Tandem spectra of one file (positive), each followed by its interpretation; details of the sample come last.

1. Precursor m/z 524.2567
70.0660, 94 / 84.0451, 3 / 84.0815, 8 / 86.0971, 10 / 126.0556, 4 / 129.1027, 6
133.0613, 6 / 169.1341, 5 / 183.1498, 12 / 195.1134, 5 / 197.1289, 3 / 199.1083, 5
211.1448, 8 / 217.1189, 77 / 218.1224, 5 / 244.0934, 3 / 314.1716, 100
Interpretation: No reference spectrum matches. No confident formula. By mass alone: 129.1027 C6H13N2O+, 86.0971 C5H12N+, 84.0815 C5H10N+. RT 374 s.

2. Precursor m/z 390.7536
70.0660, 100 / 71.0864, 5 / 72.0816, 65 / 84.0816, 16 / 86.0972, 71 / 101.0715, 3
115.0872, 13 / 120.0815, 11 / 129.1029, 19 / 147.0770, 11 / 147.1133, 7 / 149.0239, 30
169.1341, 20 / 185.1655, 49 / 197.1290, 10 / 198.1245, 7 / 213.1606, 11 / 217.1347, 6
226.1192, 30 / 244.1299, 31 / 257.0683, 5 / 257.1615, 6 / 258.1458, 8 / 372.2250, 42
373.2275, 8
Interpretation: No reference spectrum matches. No confident formula. By mass alone: 169.1341 C9H17N2O+, 147.1133 C6H15N2O2+, 147.0770 C5H11N2O3+, 129.1029 C6H13N2O+, 120.0815 C8H10N+, 115.0872 C5H11N2O+, 86.0972 C5H12N+. RT 359 s.

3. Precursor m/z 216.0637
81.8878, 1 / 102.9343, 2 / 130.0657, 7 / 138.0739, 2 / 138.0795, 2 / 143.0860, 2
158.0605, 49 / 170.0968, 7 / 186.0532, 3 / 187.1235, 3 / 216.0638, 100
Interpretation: C10H11NNaO3+; most likely C10H11NO3 as [M+Na]+. No structure assigned. Estimated probability 0.75. RT 398 s.
Peak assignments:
- 216.0638 C10H11NNaO3+ (precursor)
- 186.0532 C9H9NNaO2+ loss of CH2O
- 158.0605 C10H8NO+ loss of H3NaO2
- 130.0657 C9H8N+ loss of CH3NaO3
Ranked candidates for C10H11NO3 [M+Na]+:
- 0.30 N-Benzoyl-DL-alanine, CC(NC(=O)c1ccccc1)C(=O)O
- 0.70 something else

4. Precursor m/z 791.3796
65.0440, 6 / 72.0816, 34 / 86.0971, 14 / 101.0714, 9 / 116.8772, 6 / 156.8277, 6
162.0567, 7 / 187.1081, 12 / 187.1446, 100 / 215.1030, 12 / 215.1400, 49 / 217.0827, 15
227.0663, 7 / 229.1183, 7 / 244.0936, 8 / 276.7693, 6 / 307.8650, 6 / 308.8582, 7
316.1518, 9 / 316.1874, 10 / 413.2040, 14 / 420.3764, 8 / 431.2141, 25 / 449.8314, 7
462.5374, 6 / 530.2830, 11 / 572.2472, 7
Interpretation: C32H55N8O15+; most likely C32H54N8O15 as [M+H]+. No structure assigned. Class: Carboxylic acids and derivatives. Estimated probability 0.87. RT 352 s.
Peak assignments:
- 572.2472 C25H38N3O12+
- 316.1874 C14H26N3O5+
- 244.0936 C9H14N3O5+
- 229.1183 C10H17N2O4+
- 227.0663 C9H11N2O5+
- 217.0827 C8H13N2O5+
- 215.1400 C10H19N2O3+
- 215.1030 C9H15N2O4+
- 187.1446 C9H19N2O2+
- 187.1081 C8H15N2O3+
- 101.0714 C4H9N2O+
- 86.0971 C5H12N+
- 72.0816 C4H10N+

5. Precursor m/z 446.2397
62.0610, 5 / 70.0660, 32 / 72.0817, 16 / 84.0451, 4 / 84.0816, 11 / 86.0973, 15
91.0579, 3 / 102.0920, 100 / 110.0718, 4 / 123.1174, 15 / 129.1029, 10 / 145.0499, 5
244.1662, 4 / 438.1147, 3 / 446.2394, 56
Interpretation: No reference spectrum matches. No confident formula. By mass alone: 129.1029 C6H13N2O+, 123.1174 C9H15+, 102.0920 C5H12NO+, 84.0816 C5H10N+. RT 360 s.

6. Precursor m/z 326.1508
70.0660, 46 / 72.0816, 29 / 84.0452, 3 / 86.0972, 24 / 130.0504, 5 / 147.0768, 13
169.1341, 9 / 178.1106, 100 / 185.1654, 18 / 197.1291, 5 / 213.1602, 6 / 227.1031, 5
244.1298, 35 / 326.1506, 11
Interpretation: Tentative composition C18H20N3O3+. Estimated probability 0.61. RT 372 s.
Peak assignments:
- 326.1506 C18H20N3O3+ (precursor)
- 178.1106 C10H14N2O+•
- 147.0768 C5H11N2O3+
- 130.0504 C5H8NO3+
- 86.0972 C5H12N+
- 72.0816 C4H10N+
- 70.0660 C4H8N+

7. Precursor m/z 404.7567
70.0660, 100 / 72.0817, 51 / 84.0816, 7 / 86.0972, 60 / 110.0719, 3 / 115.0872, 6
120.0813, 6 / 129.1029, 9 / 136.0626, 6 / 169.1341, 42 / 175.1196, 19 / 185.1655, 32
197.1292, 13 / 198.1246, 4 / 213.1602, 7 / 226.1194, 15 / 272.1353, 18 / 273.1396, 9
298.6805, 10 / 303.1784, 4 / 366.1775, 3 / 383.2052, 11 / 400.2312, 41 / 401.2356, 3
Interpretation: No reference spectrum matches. No confident formula. By mass alone: 169.1341 C9H17N2O+, 136.0626 C5H6N5+, 129.1029 C6H13N2O+, 120.0813 C8H10N+, 115.0872 C5H11N2O+, 86.0972 C5H12N+, 84.0816 C5H10N+. RT 378 s.

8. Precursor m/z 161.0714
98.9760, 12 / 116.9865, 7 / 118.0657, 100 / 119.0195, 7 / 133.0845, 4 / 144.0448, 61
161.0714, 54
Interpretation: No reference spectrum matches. Tentative formulas, best first: C9H9N2O+, score 0.98. If right, neutral C9H8N2O, [M+H]+. Under C9H9N2O+: fragments: 144.0448 C9H6NO+, 118.0657 C8H8N+. Precursor loses NH3 to 144.0448, HNCO to 118.0657. RT 354 s.

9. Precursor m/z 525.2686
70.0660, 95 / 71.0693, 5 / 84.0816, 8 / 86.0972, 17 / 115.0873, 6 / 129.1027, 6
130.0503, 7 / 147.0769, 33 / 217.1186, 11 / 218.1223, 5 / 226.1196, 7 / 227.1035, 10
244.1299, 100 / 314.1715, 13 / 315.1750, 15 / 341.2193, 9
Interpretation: C23H37N6O8+; most likely C23H36N6O8 as [M+H]+. No structure assigned. Class: Polypeptides. Estimated probability 0.90. RT 397 s.
Peak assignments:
- 341.2193 C16H29N4O4+
- 314.1715 C14H24N3O5+
- 244.1299 C10H18N3O4+
- 227.1035 C10H15N2O4+
- 226.1196 C10H16N3O3+
- 217.1186 C9H17N2O4+
- 147.0769 C5H11N2O3+
- 130.0503 C5H8NO3+
- 129.1027 C6H13N2O+
- 115.0873 C5H11N2O+
- 86.0972 C5H12N+
- 84.0816 C5H10N+
- 70.0660 C4H8N+
Ranked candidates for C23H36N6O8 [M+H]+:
- 0.09 CC(C)CC(NC(=O)CNC(=O)C1CCC(=O)N1)C(=O)N1CCCC1C(=O)NC(CCC(N)=O)C(=O)O (in silico)
- 0.04 CCC(C)C(NC(=O)CNC(=O)C1CCC(=O)N1)C(=O)N1CCCC1C(=O)NC(CCC(N)=O)C(=O)O (in silico)
- 0.87 something else

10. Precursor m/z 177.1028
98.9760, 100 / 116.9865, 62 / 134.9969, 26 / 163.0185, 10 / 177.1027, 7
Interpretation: Tentative composition C10H13N2O+. Another ion of the same compound would help confirm this. Much of the strong signal is not assigned to this ion. RT 363 s.

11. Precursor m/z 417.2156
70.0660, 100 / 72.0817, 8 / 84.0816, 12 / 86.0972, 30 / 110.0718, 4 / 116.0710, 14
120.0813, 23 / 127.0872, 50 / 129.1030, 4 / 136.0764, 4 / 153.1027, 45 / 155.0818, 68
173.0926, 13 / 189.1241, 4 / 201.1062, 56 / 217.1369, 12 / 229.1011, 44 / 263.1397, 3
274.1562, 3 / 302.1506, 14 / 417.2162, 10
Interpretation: C18H33N4O5S+; most likely C18H32N4O5S as [M+H]+. No structure assigned. Estimated probability 0.74. RT 339 s.
Peak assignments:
- 417.2162 C18H33N4O5S+ (precursor)
- 302.1506 C16H20N3O3+
- 217.1369 C10H21N2OS+
- 201.1062 C9H17N2OS+
- 173.0926 C7H13N2O3+
- 155.0818 C7H11N2O2+
- 153.1027 C8H13N2O+
- 129.1030 C6H13N2O+
- 127.0872 C6H11N2O+
- 120.0813 C8H10N+
- 116.0710 C5H10NO2+
- 110.0718 C5H8N3+
- 86.0972 C5H12N+
- 84.0816 C5H10N+
- 72.0817 C4H10N+
- 70.0660 C4H8N+
Ranked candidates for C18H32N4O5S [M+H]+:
- 0.13 CSCCC(NC(=O)C1CCCN1)C(=O)NC(CC(C)C)C(=O)NCC(=O)O (in silico)
- 0.87 something else

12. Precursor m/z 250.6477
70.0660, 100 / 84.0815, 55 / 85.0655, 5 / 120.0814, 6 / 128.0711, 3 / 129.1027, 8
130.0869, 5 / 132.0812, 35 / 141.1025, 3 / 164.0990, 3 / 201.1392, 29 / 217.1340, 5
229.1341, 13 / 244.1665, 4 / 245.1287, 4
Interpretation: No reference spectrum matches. No confident formula. RT 375 s.

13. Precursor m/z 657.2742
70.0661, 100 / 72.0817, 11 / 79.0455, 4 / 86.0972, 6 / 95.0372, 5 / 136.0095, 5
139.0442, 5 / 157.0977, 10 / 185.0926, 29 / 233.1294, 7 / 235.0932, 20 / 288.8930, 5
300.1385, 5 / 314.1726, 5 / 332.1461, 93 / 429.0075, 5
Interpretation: Tentative composition C27H41N6O13+. Estimated probability 0.52. RT 359 s.
Peak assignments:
- 332.1461 C13H22N3O7+
- 314.1726 C14H24N3O5+
- 300.1385 C21H18NO+
- 235.0932 C8H15N2O6+
- 233.1294 C13H17N2O2+
- 185.0926 C8H13N2O3+
- 157.0977 C7H13N2O2+
- 86.0972 C5H12N+
- 72.0817 C4H10N+
- 70.0661 C4H8N+

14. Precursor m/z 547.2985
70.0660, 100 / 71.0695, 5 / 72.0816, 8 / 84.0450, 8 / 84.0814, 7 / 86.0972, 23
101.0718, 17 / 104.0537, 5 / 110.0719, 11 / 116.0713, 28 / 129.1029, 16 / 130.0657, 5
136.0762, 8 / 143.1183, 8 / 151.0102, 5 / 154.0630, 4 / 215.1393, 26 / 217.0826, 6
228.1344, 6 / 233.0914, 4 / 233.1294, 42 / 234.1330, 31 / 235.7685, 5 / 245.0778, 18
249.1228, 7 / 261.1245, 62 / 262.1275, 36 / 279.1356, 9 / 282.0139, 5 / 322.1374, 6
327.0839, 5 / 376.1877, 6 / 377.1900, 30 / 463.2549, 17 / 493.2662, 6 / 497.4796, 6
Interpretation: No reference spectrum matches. No confident formula. By mass alone: 143.1183 C7H15N2O+, 136.0762 C8H10NO+, 130.0657 C9H8N+, 129.1029 C6H13N2O+, 116.0713 C5H10NO2+, 110.0719 C5H8N3+, 86.0972 C5H12N+, 84.0814 C5H10N+, 84.0450 C4H6NO+. RT 395 s.

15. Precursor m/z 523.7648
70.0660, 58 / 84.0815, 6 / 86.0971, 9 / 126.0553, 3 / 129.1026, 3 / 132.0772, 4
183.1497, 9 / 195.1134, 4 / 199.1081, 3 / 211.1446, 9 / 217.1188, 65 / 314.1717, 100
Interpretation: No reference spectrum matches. No confident formula. By mass alone: 86.0971 C5H12N+, 84.0815 C5H10N+. RT 333 s.

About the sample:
Source: Erwinia endophytica
Instrument: Q Exactive
Study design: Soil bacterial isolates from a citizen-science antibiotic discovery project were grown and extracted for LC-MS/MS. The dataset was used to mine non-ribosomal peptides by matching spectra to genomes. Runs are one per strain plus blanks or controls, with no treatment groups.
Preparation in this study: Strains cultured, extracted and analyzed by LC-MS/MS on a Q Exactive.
Strain: BSTT30
Data set: Tiny Earth JGI strains Batch 1
